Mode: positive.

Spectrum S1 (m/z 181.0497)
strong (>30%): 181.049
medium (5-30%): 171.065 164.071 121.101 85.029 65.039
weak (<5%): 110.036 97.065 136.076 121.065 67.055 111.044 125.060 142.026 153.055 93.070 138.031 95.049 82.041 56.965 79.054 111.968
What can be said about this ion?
Tentatively Syringic acid, COc1cc(C(=O)O)cc(OC)c1O (C9H10O5, [M+H-H2O]+). (p = 0.55). Retention 2.4 min.
Peak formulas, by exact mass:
  65.039 C5H5+ (loss of C4H4O4)
  67.055 C5H7+ (loss of C4H2O4)
  79.054 C6H7+ (loss of C3H2O4)
  85.029 C4H5O2+ (loss of C5H4O2)
  93.070 C7H9+ (loss of C2O4)
  95.049 C6H7O+ (loss of C3H2O3)
  97.065 C6H9O+ (loss of C3O3)
  110.036 C6H6O2+•
  111.044 C6H7O2+ (loss of C3H2O2)
  125.060 C7H9O2+ (loss of C2O2)
  138.031 C7H6O3+•
  142.026 C6H6O4+•
  153.055 C8H9O3+ (loss of CO)
  181.049 precursor
Possible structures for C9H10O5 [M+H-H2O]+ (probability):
  Syringic acid, COc1cc(C(=O)O)cc(OC)c1O (0.55)
  3-Hydroxy-4,5-dimethoxybenzoic acid, COc1cc(C(=O)O)cc(O)c1OC (0.05)
  none of these (0.40)

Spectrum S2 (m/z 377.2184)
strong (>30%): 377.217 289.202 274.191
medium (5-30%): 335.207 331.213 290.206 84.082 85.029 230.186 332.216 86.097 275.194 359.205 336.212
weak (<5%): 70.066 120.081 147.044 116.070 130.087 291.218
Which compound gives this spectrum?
Precursor loses C2H2O to 335.207, CH2O2 to 331.213. Small ions: 120.081 C8H10N+, 86.097 C5H12N+, 85.029 C4H5O2+. Ranked ion formulas (unconfirmed): C19H29N4O4+ 0.47. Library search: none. Retention 2.4 min.

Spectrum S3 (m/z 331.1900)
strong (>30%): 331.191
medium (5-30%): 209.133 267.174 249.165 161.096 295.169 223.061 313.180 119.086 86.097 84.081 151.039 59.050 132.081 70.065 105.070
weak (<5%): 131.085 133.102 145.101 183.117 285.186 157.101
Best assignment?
Precursor loses H2O to 313.180, 2 H2O to 295.169, CH2O2 to 285.186, CH2O2 + H2O to 267.174. Small ions: 157.101 C12H13+, 145.101 C11H13+, 133.102 C10H13+, 132.081 C9H10N+, 131.085 C10H11+, 119.086 C9H11+, 105.070 C8H9+, 86.097 C5H12N+, 84.081 C5H10N+, 70.065 C4H8N+, 59.050 C3H7O+. Often a marker: 86.097 (leucine or isoleucine immonium), 84.081 (lysine or pipecolate immonium), 70.065 (proline immonium); isomers are possible. No confident formula. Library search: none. Retention 2.4 min.

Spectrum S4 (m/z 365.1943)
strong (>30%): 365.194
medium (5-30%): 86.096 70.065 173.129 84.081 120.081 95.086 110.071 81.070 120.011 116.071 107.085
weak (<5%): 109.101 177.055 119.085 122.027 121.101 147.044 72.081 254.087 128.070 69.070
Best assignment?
Small ions: 121.101 C9H13+, 120.081 C8H10N+, 119.085 C9H11+, 116.071 C5H10NO2+, 109.101 C8H13+, 107.085 C8H11+, 95.086 C7H11+, 86.096 C5H12N+, 84.081 C5H10N+, 81.070 C6H9+, 72.081 C4H10N+, 70.065 C4H8N+, 69.070 C5H9+. Often a marker: 120.081 (phenylalanine immonium), 86.096 (leucine or isoleucine immonium), 84.081 (lysine or pipecolate immonium); isomers are possible. No confident formula. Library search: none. Retention 2.4 min.

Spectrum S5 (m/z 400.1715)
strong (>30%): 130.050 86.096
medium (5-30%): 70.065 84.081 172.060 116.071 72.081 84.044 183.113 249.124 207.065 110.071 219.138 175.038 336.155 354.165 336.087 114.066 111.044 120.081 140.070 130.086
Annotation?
Ion formula probably C17H26N3O8+. Likely class: Carboxylic acids and derivatives. (p = 0.69). Retention 2.4 min.
Peak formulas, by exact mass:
  70.065 C4H8N+
  72.081 C4H10N+
  84.044 C4H6NO+
  84.081 C5H10N+
  86.096 C5H12N+
  110.071 C5H8N3+
  111.044 C6H7O2+
  114.066 C4H8N3O+
  116.071 C5H10NO2+
  120.081 C8H10N+
  130.050 C5H8NO3+
  130.086 C6H12NO2+
  140.070 C7H10NO2+
  172.060 C7H10NO4+
  175.038 C10H7O3+
  183.113 C9H15N2O2+
  207.065 C11H11O4+ (loss of C6H15N3O4)
  219.138 C14H19O2+ (loss of C3H7N3O6)
  249.124 C13H17N2O3+ (loss of C4H9NO5)
  336.155 C16H22N3O5+ (loss of CH2O2 + H2O)
  354.165 C16H24N3O6+ (loss of CH2O2)

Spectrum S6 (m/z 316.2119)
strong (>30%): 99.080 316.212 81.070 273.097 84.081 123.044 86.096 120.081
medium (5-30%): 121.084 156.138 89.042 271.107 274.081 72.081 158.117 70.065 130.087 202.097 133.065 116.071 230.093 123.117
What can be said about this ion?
Likely formula C16H29NO5 ([M+H]+, ion C16H30NO5+). (p = 0.70). Retention 2.4 min.
Peak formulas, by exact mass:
  70.065 C4H8N+
  72.081 C4H10N+
  81.070 C6H9+
  84.081 C5H10N+
  86.096 C5H12N+
  99.080 C6H11O+
  116.071 C5H10NO2+
  120.081 C8H10N+ (loss of C8H20O5)
  123.044 C7H7O2+ (loss of C9H23NO3)
  123.117 C9H15+ (loss of C7H15NO5)
  130.087 C6H12NO2+ (loss of C10H18O3)
  133.065 C9H9O+ (loss of C7H21NO4)
  156.138 C9H18NO+ (loss of C7H12O4)
  158.117 C8H16NO2+ (loss of C8H14O3)
  316.212 precursor
Possible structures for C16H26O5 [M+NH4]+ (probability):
  Artemether, COC1OC2OC3(C)CCC4C(C)CCC(C1C)C24OO3 (0.11)
  none of these (0.89)

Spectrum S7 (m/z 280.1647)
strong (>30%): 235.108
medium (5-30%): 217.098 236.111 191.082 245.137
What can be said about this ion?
Ion formula probably C14H22N3O3+. (p = 0.66). Retention 2.4 min.
Peak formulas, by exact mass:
  191.082 C10H11N2O2+ (loss of C4H11NO)
  217.098 C12H13N2O2+ (loss of C2H9NO)
  235.108 C12H15N2O3+ (loss of C2H7N)

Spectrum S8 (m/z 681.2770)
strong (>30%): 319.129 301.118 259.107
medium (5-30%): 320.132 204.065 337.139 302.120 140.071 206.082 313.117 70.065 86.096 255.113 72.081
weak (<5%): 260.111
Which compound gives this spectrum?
Small ions: 86.096 C5H12N+, 72.081 C4H10N+, 70.065 C4H8N+. No confident formula. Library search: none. Retention 2.4 min.

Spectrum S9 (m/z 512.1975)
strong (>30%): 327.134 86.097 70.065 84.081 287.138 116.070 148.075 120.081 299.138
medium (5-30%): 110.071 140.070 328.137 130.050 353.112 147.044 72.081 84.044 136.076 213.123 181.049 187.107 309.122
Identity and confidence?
Small ions: 130.050 C5H8NO3+, 120.081 C8H10N+, 116.070 C5H10NO2+, 86.097 C5H12N+, 84.081 C5H10N+, 84.044 C4H6NO+, 72.081 C4H10N+, 70.065 C4H8N+. Often a marker: 120.081 (phenylalanine immonium), 84.081 (lysine or pipecolate immonium), 84.044 (glutamate or glutamine fragment); isomers are possible. No confident formula. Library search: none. Retention 2.4 min.

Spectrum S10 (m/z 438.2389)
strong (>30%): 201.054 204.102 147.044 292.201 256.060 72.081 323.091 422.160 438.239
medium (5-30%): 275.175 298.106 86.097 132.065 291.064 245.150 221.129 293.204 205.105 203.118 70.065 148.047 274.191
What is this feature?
Likely Dicoumaroyl Spermidine, O=C(C=Cc1ccc(O)cc1)NCCCCNCCCNC(=O)C=Cc1ccc(O)cc1 or a close isomer (C25H31N3O4, [M+H]+). (p = 0.80). Retention 2.4 min.
Peak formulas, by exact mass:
  70.065 C4H8N+
  72.081 C4H10N+
  86.097 C5H12N+
  132.065 C5H10NO3+
  147.044 C9H7O2+
  201.054 C12H9O3+
  203.118 C12H15N2O+
  204.102 C12H14NO2+
  221.129 C12H17N2O2+
  245.150 C11H21N2O4+ (loss of C14H11N)
  256.060 C14H10NO4+ (loss of C11H22N2)
  274.191 C16H24N3O+ (loss of C9H8O3)
  275.175 C16H23N2O2+ (loss of C9H9NO2)
  292.201 C16H26N3O2+ (loss of C9H6O2)
  298.106 C17H16NO4+ (loss of C8H16N2)
  438.239 precursor
Possible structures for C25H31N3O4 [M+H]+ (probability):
  Dicoumaroyl Spermidine, O=C(C=Cc1ccc(O)cc1)NCCCCNCCCNC(=O)C=Cc1ccc(O)cc1 (0.41)
  O=C1CC(c2ccc(O)cc2)NCCCN(C(=O)C=Cc2ccc(O)cc2)CCCCN1 (0.10)
  none of these (0.49)

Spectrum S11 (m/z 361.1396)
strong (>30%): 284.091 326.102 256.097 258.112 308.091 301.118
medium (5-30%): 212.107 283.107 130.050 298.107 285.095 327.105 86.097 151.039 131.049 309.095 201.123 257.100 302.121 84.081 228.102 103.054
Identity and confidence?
Ion formula probably C18H21N2O6+. The call may need more than this one scan. (p = 0.68). Retention 2.4 min.
Peak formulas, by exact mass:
  84.081 C5H10N+
  86.097 C5H12N+
  103.054 C8H7+
  130.050 C5H8NO3+
  131.049 C9H7O+
  151.039 C8H7O3+
  212.107 C14H14NO+ (loss of C4H7NO5)
  228.102 C14H14NO2+ (loss of C4H7NO4)
  256.097 C15H14NO3+ (loss of C3H7NO3)
  258.112 C15H16NO3+ (loss of C3H5NO3)
  283.107 C16H15N2O3+ (loss of C2H6O3)
  284.091 C16H14NO4+ (loss of C2H7NO2)
  298.107 C17H16NO4+ (loss of CH5NO2)
  301.118 C16H17N2O4+ (loss of C2H4O2)
  308.091 C18H14NO4+ (loss of 2 H2O + NH3)
  326.102 C18H16NO5+ (loss of H2O + NH3)

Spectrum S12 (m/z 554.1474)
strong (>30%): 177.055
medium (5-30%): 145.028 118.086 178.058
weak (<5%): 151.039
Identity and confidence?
Ion formula probably C24H28NO14+. (p = 0.60). Retention 2.4 min.
Peak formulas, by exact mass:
  145.028 C9H5O2+
  151.039 C8H7O3+
  177.055 C10H9O3+

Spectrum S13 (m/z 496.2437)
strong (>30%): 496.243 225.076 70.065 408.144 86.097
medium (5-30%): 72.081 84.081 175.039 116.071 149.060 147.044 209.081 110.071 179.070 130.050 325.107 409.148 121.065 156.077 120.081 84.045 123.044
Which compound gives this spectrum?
Ion formula probably C27H34N3O6+. (p = 0.57). Retention 2.4 min.
Peak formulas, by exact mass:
  70.065 C4H8N+
  72.081 C4H10N+
  84.045 C4H6NO+
  84.081 C5H10N+
  86.097 C5H12N+
  110.071 C5H8N3+
  116.071 C5H10NO2+
  120.081 C8H10N+
  121.065 C8H9O+
  123.044 C7H7O2+
  130.050 C5H8NO3+
  147.044 C9H7O2+
  149.060 C9H9O2+
  156.077 C6H10N3O2+
  175.039 C10H7O3+
  179.070 C10H11O3+
  209.081 C11H13O4+
  225.076 C11H13O5+
  325.107 C19H17O5+ (loss of C8H17N3O)
  408.144 C23H22NO6+ (loss of C4H12N2)
  496.243 precursor
Possible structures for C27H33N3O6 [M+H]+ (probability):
  COc1c2ccc(c1OC)Oc1cc(ccc1O)C=CC(=O)NCCCNCCCCNC(=O)C=C2 (0.09)
  COc1cc2cc(OC)c1C=CC(=O)NCCCCNCCCNC(=O)C=Cc1ccc(O)c(c1)O2 (0.05)
  COc1cc2ccc1Oc1cc(cc(OC)c1O)C=CC(=O)NCCCCNCCCNC(=O)C=C2 (in silico) (0.04)
  none of these (0.82)

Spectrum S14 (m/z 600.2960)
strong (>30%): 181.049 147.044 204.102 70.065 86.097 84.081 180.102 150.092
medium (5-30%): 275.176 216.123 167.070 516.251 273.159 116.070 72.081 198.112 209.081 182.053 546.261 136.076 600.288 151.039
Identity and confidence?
Small ions: 150.092 C9H12NO+, 116.070 C5H10NO2+, 86.097 C5H12N+, 84.081 C5H10N+, 72.081 C4H10N+, 70.065 C4H8N+. Often a marker: 86.097 (leucine or isoleucine immonium), 84.081 (lysine or pipecolate immonium), 70.065 (proline immonium); isomers are possible. Ranked ion formulas (unconfirmed): C36H42NO7+ 0.26. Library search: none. Retention 2.5 min.

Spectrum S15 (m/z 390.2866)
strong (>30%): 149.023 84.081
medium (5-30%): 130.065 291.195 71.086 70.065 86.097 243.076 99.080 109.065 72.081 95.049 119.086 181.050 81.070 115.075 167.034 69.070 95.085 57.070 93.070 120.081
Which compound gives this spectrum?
Ion formula probably C20H40NO6+. This scan alone may not settle the call. (p = 0.72). Retention 2.5 min.
Peak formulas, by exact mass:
  57.070 C4H9+
  69.070 C5H9+
  71.086 C5H11+
  81.070 C6H9+
  93.070 C7H9+
  95.049 C6H7O+
  95.085 C7H11+
  99.080 C6H11O+
  109.065 C7H9O+
  115.075 C6H11O2+
  119.086 C9H11+
  149.023 C8H5O3+
  167.034 C8H7O4+
  181.050 C9H9O4+
  291.195 C18H27O3+ (loss of C2H13NO3)

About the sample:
Source: Mus musculus
Mass spectrometer: Q Exactive
Preparation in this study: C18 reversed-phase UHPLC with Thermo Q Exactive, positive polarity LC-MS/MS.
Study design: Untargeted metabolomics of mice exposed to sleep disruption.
This injection: method: C18 reversed-phase UHPLC, positive mode, Q Exactive; treatment: sleep disruption (group not specified); strain: C57BL/6N
Project: ONR MouseStudy
Keywords: Sleep disruption
